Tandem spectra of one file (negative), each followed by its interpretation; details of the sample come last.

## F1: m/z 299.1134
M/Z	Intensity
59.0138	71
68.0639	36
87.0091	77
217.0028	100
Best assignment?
Tentative composition C14H19O7-. The spectrum may be mixed. Elutes at 15.2 min. Energy setting: 30.

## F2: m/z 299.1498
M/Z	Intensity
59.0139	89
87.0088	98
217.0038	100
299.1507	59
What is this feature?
Tentative composition C15H23O6-. This scan alone may not settle the call. The spectrum may be mixed. Elutes at 15.2 min. Energy setting: 30.

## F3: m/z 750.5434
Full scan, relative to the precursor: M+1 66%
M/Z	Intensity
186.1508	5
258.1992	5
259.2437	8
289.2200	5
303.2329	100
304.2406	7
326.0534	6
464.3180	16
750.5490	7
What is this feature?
Probably PE O-38:5, C43H78NO7P, as [M-H]-. Elutes at 15.3 min. Energy setting: 30.

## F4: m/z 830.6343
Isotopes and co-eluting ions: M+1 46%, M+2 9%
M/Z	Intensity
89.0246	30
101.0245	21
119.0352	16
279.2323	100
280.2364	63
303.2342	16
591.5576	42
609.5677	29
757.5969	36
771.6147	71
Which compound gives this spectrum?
Tentatively the lipid HexCer 38:1;O3 (C44H85NO9, [M+CH3COO]-). Elutes at 15.2 min. Energy setting: 30.

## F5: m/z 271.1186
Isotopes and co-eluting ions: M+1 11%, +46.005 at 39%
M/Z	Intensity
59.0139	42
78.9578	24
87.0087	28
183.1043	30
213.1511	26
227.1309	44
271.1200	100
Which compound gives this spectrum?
The ion is C13H19O6-. This scan alone may not settle the call. Elutes at 15.3 min. Energy setting: 30.

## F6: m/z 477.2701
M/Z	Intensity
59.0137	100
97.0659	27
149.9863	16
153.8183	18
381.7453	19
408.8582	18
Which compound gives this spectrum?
Tentative composition C23H41O10-. This scan alone may not settle the call. The spectrum may be mixed. Elutes at 15.2 min. Energy setting: 30.

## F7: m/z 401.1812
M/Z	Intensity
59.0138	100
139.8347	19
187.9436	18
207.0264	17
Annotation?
Tentative composition C19H29O9-. The spectrum may be mixed. Elutes at 15.3 min. Energy setting: 30.

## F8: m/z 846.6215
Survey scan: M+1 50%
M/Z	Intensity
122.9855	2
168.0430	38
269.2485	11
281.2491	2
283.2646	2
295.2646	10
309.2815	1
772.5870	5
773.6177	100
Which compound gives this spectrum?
The ion is C46H89NO10P-. Elutes at 15.2 min. Energy setting: 30.

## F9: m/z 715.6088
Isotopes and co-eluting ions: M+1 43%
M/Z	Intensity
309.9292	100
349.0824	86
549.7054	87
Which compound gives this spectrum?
Tentative composition C42H83O8-. This scan alone may not settle the call. Some main peaks are unassigned, so the spectrum may be mixed. Elutes at 15.3 min. Energy setting: 30.

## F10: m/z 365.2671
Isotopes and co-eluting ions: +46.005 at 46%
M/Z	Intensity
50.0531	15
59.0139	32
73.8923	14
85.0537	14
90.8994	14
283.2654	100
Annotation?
The ion is C20H38NaO4-. This ion alone may not settle the call. Elutes at 15.2 min. Energy setting: 30.

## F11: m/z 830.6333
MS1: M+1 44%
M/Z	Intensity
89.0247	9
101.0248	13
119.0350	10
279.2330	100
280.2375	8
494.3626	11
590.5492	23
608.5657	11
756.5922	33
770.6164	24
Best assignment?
Likely formula C44H85NO9 ([M+CH3COO]-, ion C46H88NO11-). Likely class: Fatty Acyls. This scan alone may not settle the call. Elutes at 15.2 min. Energy setting: 30.

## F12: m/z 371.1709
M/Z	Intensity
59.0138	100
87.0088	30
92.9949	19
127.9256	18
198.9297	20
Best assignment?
Tentative composition C18H27O8-. The spectrum may be mixed. Elutes at 15.2 min. Energy setting: 30.

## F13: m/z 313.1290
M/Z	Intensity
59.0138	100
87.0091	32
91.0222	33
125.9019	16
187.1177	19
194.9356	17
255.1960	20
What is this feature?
Tentative composition C15H21O7-. This scan alone may not settle the call. The spectrum may be mixed. Elutes at 15.3 min. Energy setting: 30.

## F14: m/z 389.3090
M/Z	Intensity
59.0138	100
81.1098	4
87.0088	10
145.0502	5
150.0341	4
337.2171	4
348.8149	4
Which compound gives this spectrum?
Candidate ion formulas, none certain: C22H45O3S-, score 0.46. The spectrum may be mixed. Elutes at 15.3 min. Energy setting: 30.

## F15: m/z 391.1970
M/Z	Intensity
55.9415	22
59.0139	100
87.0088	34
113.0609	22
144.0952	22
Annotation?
Tentative composition C18H31O9-. The spectrum may be mixed. Elutes at 15.2 min. Energy setting: 30.

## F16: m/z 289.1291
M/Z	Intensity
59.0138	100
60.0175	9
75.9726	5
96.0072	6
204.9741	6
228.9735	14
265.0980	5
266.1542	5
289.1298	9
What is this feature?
The ion is C13H21O7-. This scan alone may not settle the call. The spectrum may be mixed. Elutes at 15.3 min. Energy setting: 30.

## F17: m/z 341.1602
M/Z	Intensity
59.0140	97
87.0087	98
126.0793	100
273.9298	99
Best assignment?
Tentative composition C17H25O7-. The spectrum may be mixed. Elutes at 15.3 min. Energy setting: 30.

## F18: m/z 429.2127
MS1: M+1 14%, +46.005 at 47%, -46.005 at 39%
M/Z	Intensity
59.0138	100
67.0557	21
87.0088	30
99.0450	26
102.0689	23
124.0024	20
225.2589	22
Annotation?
Tentative composition C21H33O9-. This scan alone may not settle the call. Elutes at 15.3 min. Energy setting: 30.

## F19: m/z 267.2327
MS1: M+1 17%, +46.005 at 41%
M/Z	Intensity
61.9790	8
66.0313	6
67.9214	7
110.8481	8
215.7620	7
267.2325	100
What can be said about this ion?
Tentative composition C17H31O2-. May be an in-source fragment. Elutes at 15.2 min. Energy setting: 30.

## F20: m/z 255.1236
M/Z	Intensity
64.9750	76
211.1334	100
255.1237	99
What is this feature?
Losses from the precursor: CO2 to 211.1334. The ion is C13H19O5-. This scan alone may not settle the call. The spectrum may be mixed. Elutes at 15.3 min. Energy setting: 30.

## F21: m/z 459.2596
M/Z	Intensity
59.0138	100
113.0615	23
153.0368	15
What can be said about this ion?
Tentative composition C23H39O9-. The spectrum may be mixed. Elutes at 15.2 min. Energy setting: 30.

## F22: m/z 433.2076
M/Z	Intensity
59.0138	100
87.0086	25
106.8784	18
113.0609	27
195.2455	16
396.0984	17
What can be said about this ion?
Tentative composition C20H33O10-. The spectrum may be mixed. Elutes at 15.2 min. Energy setting: 30.

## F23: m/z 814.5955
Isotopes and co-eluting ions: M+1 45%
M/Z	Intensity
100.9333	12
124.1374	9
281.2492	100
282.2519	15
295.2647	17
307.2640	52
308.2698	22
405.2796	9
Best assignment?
Likely formula C45H86NO9P ([M-H]-, ion C45H85NO9P-). Likely class: Glycerophospholipids. Elutes at 15.3 min. Energy setting: 30.

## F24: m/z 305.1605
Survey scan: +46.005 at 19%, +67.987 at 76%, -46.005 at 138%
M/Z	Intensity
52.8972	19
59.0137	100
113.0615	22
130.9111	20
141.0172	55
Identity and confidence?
Tentative composition C14H25O7-. Elutes at 15.2 min. Energy setting: 30.

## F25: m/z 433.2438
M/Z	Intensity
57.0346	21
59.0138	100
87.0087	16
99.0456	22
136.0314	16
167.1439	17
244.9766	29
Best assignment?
Tentative composition C21H37O9-. The spectrum may be mixed. Elutes at 15.2 min. Energy setting: 30.

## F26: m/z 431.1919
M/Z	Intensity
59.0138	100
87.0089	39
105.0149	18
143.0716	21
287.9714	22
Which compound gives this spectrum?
Tentative composition C20H31O10-. The spectrum may be mixed. Elutes at 15.2 min. Energy setting: 30.

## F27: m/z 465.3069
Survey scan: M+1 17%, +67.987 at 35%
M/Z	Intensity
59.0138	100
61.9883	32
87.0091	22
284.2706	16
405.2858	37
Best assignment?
Losses from the precursor: C2H4O2 to 405.2858. Elutes at 15.2 min. Energy setting: 30.

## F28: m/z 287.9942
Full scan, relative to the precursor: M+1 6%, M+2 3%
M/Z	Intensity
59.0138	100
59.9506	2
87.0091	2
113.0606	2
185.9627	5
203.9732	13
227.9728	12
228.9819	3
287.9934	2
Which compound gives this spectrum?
Losses from the precursor: C2H4O2 to 227.9728. Candidate ion formulas, none certain: C8H8N3O5P2-, score 0.67; C6H11NO8PS-, score 0.17. The first would be C8H9N3O5P2 as [M-H]-. Elutes at 15.3 min. Energy setting: 30.

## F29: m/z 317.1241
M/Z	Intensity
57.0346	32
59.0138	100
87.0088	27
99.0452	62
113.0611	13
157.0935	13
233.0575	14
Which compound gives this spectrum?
Tentative composition C14H21O8-. The spectrum may be mixed. Elutes at 15.2 min. Energy setting: 30.

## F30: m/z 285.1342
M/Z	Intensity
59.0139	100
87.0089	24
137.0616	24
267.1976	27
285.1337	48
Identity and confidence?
Likely formula C14H22O6 ([M-H]-, ion C14H21O6-). The spectrum may be mixed. Elutes at 15.2 min. Energy setting: 30.

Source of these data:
Organism or sample type: Caenorhabditis elegans
Instrument: Thermo Orbitrap ID-X Tribrid
Preparation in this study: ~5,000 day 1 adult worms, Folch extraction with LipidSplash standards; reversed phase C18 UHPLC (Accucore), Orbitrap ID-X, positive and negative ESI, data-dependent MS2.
Medium: NGM plates with OP50, 51 mM NaCl
Material: whole worms (day 1 adults)
Method: negative mode lipidomics, C18
Time: day 1 adult
Genotype: osm-8(dr170) mutant
Data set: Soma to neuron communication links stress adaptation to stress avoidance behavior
